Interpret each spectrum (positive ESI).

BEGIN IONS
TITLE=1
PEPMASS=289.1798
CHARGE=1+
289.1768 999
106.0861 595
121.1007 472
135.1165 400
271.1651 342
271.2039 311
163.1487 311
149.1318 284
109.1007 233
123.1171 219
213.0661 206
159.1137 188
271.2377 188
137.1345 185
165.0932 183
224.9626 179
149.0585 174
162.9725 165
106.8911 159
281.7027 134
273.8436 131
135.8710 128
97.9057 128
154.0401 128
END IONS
Tentative composition C18H25O3+. tR 46.2 min.

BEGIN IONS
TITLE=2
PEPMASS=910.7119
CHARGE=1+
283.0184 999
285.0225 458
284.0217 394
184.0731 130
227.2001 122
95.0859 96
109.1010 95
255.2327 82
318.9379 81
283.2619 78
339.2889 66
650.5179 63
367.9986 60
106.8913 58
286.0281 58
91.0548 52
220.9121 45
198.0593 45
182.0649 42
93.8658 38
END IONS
Low-mass fragments fit 109.1010 C8H13+, 95.0859 C7H11+, 91.0548 C7H7+. tR 45.5 min.

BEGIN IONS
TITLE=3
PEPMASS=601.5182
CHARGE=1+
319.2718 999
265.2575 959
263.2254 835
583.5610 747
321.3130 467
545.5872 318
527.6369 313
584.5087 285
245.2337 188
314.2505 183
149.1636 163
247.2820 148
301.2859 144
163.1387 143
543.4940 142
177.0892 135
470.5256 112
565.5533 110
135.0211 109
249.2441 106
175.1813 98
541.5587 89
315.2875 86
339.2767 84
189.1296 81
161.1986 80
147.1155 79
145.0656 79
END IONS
Tentative composition C39H69O4+. A better scan would help confirm this. tR 46.0 min.

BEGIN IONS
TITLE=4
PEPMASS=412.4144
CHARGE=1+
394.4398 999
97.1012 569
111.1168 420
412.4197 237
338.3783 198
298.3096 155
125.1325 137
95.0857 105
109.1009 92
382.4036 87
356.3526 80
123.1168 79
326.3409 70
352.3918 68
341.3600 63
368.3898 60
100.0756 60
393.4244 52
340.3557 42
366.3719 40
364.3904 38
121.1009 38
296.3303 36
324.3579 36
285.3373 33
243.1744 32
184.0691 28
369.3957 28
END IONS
Tentative composition C26H54NO2+. This ion alone may not settle the call. Confidence 0.58. tR 45.8 min.
Assigned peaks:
- 95.0857 C7H11+
- 97.1012 C7H13+
- 109.1009 C8H13+
- 111.1168 C8H15+
- 123.1168 C9H15+
- 125.1325 C9H17+
- 298.3096 C19H40NO+
- 326.3409 C21H44NO+ loss of C5H10O
- 338.3783 C23H48N+ loss of C3H6O2
- 340.3557 C22H46NO+ loss of C4H8O
- 352.3918 C24H50N+ loss of C2H4O2
- 356.3526 C22H46NO2+ loss of C4H8
- 368.3898 C24H50NO+ loss of C2H4O
- 382.4036 C25H52NO+ loss of CH2O

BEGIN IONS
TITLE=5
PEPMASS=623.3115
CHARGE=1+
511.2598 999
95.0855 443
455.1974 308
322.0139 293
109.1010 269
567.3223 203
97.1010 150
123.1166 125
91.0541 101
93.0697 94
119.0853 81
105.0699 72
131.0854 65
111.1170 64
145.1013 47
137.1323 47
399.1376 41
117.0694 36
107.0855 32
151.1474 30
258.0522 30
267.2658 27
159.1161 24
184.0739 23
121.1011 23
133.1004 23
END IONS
Low-mass fragments fit 131.0854 C10H11+, 123.1166 C9H15+, 119.0853 C9H11+, 111.1170 C8H15+, 109.1010 C8H13+, 105.0699 C8H9+, 97.1010 C7H13+, 95.0855 C7H11+, 93.0697 C7H9+, 91.0541 C7H7+. tR 46.0 min.

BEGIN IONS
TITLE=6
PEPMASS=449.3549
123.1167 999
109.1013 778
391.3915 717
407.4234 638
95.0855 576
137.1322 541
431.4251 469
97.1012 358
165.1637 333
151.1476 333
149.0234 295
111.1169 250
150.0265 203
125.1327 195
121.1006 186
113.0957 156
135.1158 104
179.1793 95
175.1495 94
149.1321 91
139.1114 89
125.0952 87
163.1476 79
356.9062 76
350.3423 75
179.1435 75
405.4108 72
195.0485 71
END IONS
Low-mass fragments fit 165.1637 C12H21+, 163.1476 C12H19+, 151.1476 C11H19+, 149.1321 C11H17+, 137.1322 C10H17+, 125.1327 C9H17+, 123.1167 C9H15+, 121.1006 C9H13+, 111.1169 C8H15+, 109.1013 C8H13+, 97.1012 C7H13+, 95.0855 C7H11+. tR 46.7 min.

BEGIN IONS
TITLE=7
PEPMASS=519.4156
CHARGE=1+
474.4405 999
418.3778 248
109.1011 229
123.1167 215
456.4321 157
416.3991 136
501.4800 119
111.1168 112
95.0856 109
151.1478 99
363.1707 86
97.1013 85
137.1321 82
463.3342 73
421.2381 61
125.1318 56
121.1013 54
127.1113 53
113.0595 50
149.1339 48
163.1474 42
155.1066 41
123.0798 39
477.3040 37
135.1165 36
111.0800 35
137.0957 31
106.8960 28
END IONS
Low-mass fragments fit 151.1478 C11H19+, 137.1321 C10H17+, 125.1318 C9H17+, 123.1167 C9H15+, 121.1013 C9H13+, 111.1168 C8H15+, 109.1011 C8H13+, 97.1013 C7H13+, 95.0856 C7H11+. tR 47.5 min.

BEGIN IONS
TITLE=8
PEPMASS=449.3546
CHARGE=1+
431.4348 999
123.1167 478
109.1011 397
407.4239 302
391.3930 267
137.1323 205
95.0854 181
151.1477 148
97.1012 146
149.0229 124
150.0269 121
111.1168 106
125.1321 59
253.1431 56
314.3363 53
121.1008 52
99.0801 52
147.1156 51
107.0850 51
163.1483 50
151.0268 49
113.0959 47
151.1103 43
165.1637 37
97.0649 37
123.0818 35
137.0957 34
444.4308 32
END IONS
Low-mass fragments fit 163.1483 C12H19+, 151.1477 C11H19+, 137.1323 C10H17+, 125.1321 C9H17+, 123.1167 C9H15+, 121.1008 C9H13+, 111.1168 C8H15+, 109.1011 C8H13+, 107.0850 C8H11+, 97.1012 C7H13+, 95.0854 C7H11+. tR 45.7 min.

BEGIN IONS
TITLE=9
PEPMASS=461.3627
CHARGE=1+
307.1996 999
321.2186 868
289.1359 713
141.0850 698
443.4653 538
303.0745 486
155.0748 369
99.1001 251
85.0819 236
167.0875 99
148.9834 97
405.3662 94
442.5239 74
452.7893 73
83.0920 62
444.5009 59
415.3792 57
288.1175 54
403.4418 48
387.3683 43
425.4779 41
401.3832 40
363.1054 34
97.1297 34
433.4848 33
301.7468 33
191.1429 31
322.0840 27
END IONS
Ion formula C29H49O4+; adduct and structure open. A better scan would help confirm this. Much of the strong signal is not assigned to this ion. tR 47.2 min.

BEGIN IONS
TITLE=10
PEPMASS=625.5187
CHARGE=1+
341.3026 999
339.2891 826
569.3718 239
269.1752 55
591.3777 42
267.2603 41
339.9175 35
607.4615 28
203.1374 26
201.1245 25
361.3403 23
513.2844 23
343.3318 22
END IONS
Tentative composition C41H69O4+. tR 47.3 min.
Assigned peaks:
- 269.1752 C15H25O4+
- 339.2891 C21H39O3+
- 341.3026 C21H41O3+

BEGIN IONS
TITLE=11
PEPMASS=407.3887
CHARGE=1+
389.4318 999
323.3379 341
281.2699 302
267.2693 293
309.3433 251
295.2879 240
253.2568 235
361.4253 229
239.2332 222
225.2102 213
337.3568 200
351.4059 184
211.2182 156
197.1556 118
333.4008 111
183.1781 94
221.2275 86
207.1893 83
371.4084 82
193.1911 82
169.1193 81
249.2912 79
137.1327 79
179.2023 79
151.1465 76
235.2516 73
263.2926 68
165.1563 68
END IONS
Ion formula C27H51O2+; adduct and structure open. A better scan would help confirm this. Much of the strong signal is not assigned to this ion. tR 47.2 min.

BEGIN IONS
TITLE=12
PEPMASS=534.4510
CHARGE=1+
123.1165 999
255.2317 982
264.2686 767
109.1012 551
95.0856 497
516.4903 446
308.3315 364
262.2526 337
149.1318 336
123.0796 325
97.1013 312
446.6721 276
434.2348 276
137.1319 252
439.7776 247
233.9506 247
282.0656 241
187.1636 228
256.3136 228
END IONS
Tentative composition C33H60NO4+. Confidence 0.75. tR 45.4 min.
Assigned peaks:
- 95.0856 C7H11+
- 97.1013 C7H13+
- 109.1012 C8H13+
- 123.0796 C8H11O+
- 123.1165 C9H15+
- 137.1319 C10H17+
- 149.1318 C11H17+
- 255.2317 C16H31O2+
- 262.2526 C18H32N+
- 264.2686 C18H34N+
- 308.3315 C21H42N+

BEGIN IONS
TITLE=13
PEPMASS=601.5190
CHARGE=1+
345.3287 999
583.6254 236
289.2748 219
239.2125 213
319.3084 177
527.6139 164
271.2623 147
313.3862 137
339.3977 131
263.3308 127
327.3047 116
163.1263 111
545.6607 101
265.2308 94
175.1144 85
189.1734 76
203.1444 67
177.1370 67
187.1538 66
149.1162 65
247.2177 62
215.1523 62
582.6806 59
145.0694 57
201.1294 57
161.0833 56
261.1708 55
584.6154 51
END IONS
Ion formula C39H69O4+; adduct and structure open. A better scan would help confirm this. tR 47.1 min.

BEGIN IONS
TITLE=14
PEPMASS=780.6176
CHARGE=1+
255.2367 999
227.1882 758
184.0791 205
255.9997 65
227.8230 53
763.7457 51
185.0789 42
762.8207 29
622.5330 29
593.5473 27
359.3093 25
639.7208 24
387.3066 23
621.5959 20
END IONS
Ion formula C42H86NO11+; adduct and structure open. A better scan would help confirm this. Much of the strong signal is not assigned to this ion. tR 46.1 min.

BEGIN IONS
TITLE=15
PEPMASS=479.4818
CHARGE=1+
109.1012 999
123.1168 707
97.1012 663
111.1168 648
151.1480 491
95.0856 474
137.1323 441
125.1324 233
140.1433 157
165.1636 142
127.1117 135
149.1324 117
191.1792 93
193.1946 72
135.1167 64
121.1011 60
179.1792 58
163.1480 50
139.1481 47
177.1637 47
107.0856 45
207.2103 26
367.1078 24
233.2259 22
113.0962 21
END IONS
Tentative composition C32H63O2+. A better scan would help confirm this. Confidence 0.80. tR 47.4 min.
Assigned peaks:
- 95.0856 C7H11+
- 97.1012 C7H13+
- 107.0856 C8H11+
- 109.1012 C8H13+
- 111.1168 C8H15+
- 121.1011 C9H13+
- 123.1168 C9H15+
- 125.1324 C9H17+
- 127.1117 C8H15O+
- 135.1167 C10H15+
- 137.1323 C10H17+
- 139.1481 C10H19+
- 149.1324 C11H17+
- 151.1480 C11H19+
- 163.1480 C12H19+
- 165.1636 C12H21+
- 177.1637 C13H21+
- 179.1792 C13H23+
- 191.1792 C14H23+
- 193.1946 C14H25+

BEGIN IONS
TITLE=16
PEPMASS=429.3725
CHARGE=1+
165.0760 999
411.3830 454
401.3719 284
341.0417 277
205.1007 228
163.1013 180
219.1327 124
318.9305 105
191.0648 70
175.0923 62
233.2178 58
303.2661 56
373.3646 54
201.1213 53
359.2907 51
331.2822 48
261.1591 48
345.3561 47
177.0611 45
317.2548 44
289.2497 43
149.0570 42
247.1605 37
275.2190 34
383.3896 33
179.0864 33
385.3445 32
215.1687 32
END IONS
Tentative composition C29H49O2+. A better scan would help confirm this. Much of the strong signal is not assigned to this ion. tR 46.2 min.

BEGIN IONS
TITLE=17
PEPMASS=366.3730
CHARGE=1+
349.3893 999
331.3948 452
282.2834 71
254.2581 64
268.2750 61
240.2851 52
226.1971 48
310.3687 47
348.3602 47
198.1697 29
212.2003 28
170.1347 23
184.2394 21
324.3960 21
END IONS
Ion formula C24H48NO+; adduct and structure open. A better scan would help confirm this. Much of the strong signal is not assigned to this ion. tR 46.9 min.

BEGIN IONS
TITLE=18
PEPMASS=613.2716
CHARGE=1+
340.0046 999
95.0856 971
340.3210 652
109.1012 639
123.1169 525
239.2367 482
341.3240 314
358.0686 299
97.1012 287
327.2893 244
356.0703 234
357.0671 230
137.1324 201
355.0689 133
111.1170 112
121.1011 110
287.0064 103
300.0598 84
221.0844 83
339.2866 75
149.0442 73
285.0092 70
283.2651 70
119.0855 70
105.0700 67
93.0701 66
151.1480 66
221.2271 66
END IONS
Low-mass fragments fit 151.1480 C11H19+, 137.1324 C10H17+, 123.1169 C9H15+, 121.1011 C9H13+, 119.0855 C9H11+, 111.1170 C8H15+, 109.1012 C8H13+, 105.0700 C8H9+, 97.1012 C7H13+, 95.0856 C7H11+, 93.0701 C7H9+. tR 47.4 min.

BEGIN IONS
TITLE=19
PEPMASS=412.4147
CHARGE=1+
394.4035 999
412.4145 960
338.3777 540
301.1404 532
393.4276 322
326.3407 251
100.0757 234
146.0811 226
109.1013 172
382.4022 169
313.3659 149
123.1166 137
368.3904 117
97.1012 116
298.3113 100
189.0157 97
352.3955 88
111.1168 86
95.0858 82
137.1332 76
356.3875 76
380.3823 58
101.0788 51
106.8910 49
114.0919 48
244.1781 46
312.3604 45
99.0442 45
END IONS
Likely formula C26H53NO2 ([M+H]+, ion C26H54NO2+). A better scan would help confirm this. Confidence 0.74. tR 47.0 min.
Assigned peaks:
- 95.0858 C7H11+
- 97.1012 C7H13+
- 99.0442 C5H7O2+
- 100.0757 C5H10NO+
- 109.1013 C8H13+
- 111.1168 C8H15+
- 114.0919 C6H12NO+
- 123.1166 C9H15+
- 137.1332 C10H17+
- 298.3113 C19H40NO+
- 312.3604 C21H46N+
- 326.3407 C21H44NO+ loss of C5H10O
- 338.3777 C23H48N+ loss of C3H6O2
- 352.3955 C24H50N+ loss of C2H4O2
- 356.3875 C23H50NO+ loss of C3H4O
- 368.3904 C24H50NO+ loss of C2H4O
- 382.4022 C25H52NO+ loss of CH2O
- 394.4035 C26H52NO+ loss of H2O
- 412.4145 C26H54NO2+ precursor

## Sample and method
Organism: Homo sapiens
MS platform: LTQ Orbitrap Velos
Run details: time: 36 h; treatment: icMERS-CoV infection; material: primary lung fibroblasts; method: lipidomics LC-MS/MS, HSST3 column, positive mode
Study: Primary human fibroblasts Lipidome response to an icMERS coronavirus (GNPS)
